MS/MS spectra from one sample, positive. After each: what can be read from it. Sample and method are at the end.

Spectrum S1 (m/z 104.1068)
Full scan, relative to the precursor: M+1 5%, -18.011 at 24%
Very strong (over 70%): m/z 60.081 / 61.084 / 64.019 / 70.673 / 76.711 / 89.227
The ion is C5H14NO+. Some main peaks are unassigned, so the spectrum may be mixed. Retention 30.5 min. Energy setting: 53.

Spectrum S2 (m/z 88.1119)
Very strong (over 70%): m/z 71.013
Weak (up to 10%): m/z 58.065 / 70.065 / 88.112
Ion formula probably C5H14N+. Some main peaks are unassigned, so the spectrum may be mixed. The spectrum may be mixed. Retention 30.5 min. Energy setting: 53.

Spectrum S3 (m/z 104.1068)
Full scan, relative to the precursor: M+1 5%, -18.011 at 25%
Very strong (over 70%): m/z 104.107 [C5H14NO+ precursor]
Strong (30 to 70%): m/z 58.066 [C3H8N+] / 60.081 [C3H10N+]
Weak (up to 10%): m/z 59.074 / 91.048
[M]+ of C5H14NO; best candidate, uncertain: Choline, C[N+](C)(C)CCO. Class: Organonitrogen compounds. Retention 30.6 min. Energy setting: 53.
Structure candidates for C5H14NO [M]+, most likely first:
  0.67 Choline, C[N+](C)(C)CCO
  0.33 other

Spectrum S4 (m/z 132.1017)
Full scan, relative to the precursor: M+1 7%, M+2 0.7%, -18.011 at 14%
Very strong (over 70%): m/z 86.097 [C5H12N+]
Medium (10 to 30%): m/z 63.596 / 83.872
C6H14NO2+; most likely C6H13NO2 as [M+H]+. No structure assigned. Class: Carboxylic acids and derivatives. A better scan would help confirm this. Retention 30.6 min. Energy setting: 53.
Structure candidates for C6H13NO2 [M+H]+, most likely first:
  0.25 Isoleucine, CCC(C)C(N)C(=O)O
  0.04 Leucine, CC(C)CC(N)C(=O)O
  0.71 other

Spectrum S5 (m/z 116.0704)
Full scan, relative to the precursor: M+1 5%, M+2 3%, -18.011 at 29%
Very strong (over 70%): m/z 70.065 [C4H8N+]
Strong (30 to 70%): m/z 71.013 [C3H3O2+]
Medium (10 to 30%): m/z 88.040 [C3H6NO2+] / 116.071 [C5H10NO2+ precursor]
Weak (up to 10%): m/z 58.065 / 76.093
[M+H]+ of C5H9NO2; best candidate, uncertain: Proline, O=C(O)C1CCCN1. Class: Carboxylic acids and derivatives. Retention 30.6 min. Energy setting: 53.
Structure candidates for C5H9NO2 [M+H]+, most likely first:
  0.59 Proline, O=C(O)C1CCCN1
  0.41 other

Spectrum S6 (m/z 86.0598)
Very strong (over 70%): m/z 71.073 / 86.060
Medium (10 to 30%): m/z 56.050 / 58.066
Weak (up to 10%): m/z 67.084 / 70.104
C4H8NO+; most likely C4H7NO as [M+H]+. No structure assigned. The spectrum may be mixed. Retention 30.6 min. Energy setting: 53.

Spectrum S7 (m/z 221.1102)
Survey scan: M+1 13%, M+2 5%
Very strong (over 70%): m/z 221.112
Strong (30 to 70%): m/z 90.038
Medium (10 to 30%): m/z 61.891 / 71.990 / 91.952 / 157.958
Likely Xylazine, Cc1cccc(C)c1NC1=NCCCS1 (C12H16N2S, [M+H]+). Retention 30.6 min. Energy setting: 53.

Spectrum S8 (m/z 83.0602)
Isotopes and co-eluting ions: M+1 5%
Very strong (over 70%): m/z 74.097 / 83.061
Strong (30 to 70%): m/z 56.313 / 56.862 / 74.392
The ion is C4H7N2+. A better scan would help confirm this. Some main peaks are unassigned, so the spectrum may be mixed. Retention 30.6 min. Energy setting: 53.

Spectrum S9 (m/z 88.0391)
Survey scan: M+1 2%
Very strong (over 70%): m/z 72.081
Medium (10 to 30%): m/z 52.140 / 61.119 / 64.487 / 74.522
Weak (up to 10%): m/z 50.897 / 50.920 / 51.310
Ion formula probably C3H6NO2+. Some main peaks are unassigned, so the spectrum may be mixed. Retention 30.6 min. Energy setting: 53.

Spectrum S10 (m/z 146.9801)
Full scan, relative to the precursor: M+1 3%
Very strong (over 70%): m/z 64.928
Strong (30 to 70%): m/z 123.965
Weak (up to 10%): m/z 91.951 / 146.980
Reads as inorganic or metal-containing ion. A better scan would help confirm this. Retention 30.6 min. Energy setting: 53.

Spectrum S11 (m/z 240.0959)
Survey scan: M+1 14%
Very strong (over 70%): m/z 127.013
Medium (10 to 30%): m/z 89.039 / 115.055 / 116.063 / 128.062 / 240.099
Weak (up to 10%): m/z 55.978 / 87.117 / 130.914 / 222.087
The ion is C13H17ClNO+. What was isolated is the M+2 isotope of that ion. Retention 30.6 min. Energy setting: 53.

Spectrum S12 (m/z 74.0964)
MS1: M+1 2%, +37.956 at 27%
Very strong (over 70%): m/z 74.097 [C4H12N+ precursor]
Medium (10 to 30%): m/z 59.073
Weak (up to 10%): m/z 50.616 / 54.212 / 58.066 [C3H8N+] / 64.081
C4H12N+; most likely C4H11N as [M+H]+. No structure assigned. Class: Organonitrogen compounds. Retention 30.6 min. Energy setting: 53.
Structure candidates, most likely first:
  0.30 N,N-Dimethylethylamine, CCN(C)C as [M+H]+
  0.20 Tetramethylammonium, C[N+](C)(C)C as [M]+
  0.11 Diethylamine, CCNCC as [M+H]+
  0.39 other

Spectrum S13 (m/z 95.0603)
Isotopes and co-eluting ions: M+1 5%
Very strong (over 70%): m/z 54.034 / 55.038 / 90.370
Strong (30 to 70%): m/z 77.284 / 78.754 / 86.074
The ion is C5H7N2+. Some main peaks are unassigned, so the spectrum may be mixed. Retention 30.6 min. Energy setting: 53.

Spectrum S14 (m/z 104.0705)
Very strong (over 70%): m/z 60.081 [C3H10N+]
Strong (30 to 70%): m/z 58.066 [C3H8N+]
Weak (up to 10%): m/z 95.860 / 104.072 [C4H10NO2+ precursor]
C4H10NO2+; most likely C4H9NO2 as [M+H]+. No structure assigned. The spectrum may be mixed. Retention 30.6 min. Energy setting: 53.
Structure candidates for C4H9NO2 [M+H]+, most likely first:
  0.30 Dimethylglycine, CN(C)CC(=O)O
  0.11 N-Ethylglycine, CCNCC(=O)O
  0.04 3-amino-1-hydroxybutan-2-one, CC(N)C(=O)CO
  0.55 other

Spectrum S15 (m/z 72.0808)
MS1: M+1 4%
Very strong (over 70%): m/z 55.055 [C4H7+] / 72.081 [C4H10N+ precursor]
Strong (30 to 70%): m/z 57.058
Medium (10 to 30%): m/z 54.817 / 55.525 / 56.050 [C3H6N+] / 59.078 / 59.283 / 66.000
C4H10N+; most likely C4H9N as [M+H]+. No structure assigned. Retention 30.6 min. Energy setting: 53.

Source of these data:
Sample origin: Rattus norvegicus
Acquired on: Thermo Q Exactive Orbitrap
Health: control (group housed)
Time: 3 weeks treatment
Material: serum
Treatment: vehicle (saline)
This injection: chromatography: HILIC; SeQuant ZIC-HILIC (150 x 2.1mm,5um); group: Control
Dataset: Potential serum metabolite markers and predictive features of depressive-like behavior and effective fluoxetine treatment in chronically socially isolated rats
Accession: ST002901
